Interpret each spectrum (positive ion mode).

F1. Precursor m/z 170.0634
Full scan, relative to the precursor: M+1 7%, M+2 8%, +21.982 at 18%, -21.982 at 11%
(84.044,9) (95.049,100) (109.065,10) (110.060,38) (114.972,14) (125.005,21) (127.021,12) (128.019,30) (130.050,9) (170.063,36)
Best ion formula, uncertain: C8H12NOS+. This spectrum alone may not be enough to confirm it. (p = 0.59). RT = 106 s CE 25.
Peak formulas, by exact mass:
84.044 C4H6NO+ (C4H6S lost)
95.049 C6H7O+ (C2H5NS lost)
109.065 C7H9O+ (CH3NS lost)
110.060 C6H8NO+ (C2H4S lost)
125.005 C6H5OS+ (C2H7N lost)
127.021 C6H7OS+ (C2H5N lost)
170.063 C8H12NOS+ (precursor)
Candidates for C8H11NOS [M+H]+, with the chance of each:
2-(5-methylfuran-2-yl)-1,3-thiazolidine, Cc1ccc(C2NCCS2)o1: 0.21
something else: 0.79

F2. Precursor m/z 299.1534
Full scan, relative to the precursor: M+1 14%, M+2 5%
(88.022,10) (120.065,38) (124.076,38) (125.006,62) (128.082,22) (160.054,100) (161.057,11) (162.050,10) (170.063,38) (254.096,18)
Ion C13H23N4O2S+, likely [M+H]+ of C13H22N4O2S; structure open. Likely class: Organonitrogen compounds. (p = 0.87). RT = 107 s CE 25.
Peak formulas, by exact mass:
88.022 C3H6NS+
124.076 C7H10NO+
125.006 C6H5OS+
128.082 C5H10N3O+
160.054 C5H10N3OS+
170.063 C8H12NOS+
254.096 C11H16N3O2S+ (C2H7N lost)

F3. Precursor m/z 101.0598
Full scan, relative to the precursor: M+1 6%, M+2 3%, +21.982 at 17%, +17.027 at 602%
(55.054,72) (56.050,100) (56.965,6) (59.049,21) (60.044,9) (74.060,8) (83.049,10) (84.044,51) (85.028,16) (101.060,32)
Composition C5H9O2+; not identified further. May be an in-source fragment. RT = 105 s CE 25.

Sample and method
Organism or sample type: Homo sapiens
MS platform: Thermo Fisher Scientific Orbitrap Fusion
Sample metadata: material: infant stool; clinical group: maternal vitamin D sufficient (25-D >45 ng/mL); extract: methanol; chromatography: Reversed phase; Phenomenex Luna C18 (100 mm x 1 mm, 3-micron, 100 angstrom Pore); sample source: Infant Stool MS Ionization
Project: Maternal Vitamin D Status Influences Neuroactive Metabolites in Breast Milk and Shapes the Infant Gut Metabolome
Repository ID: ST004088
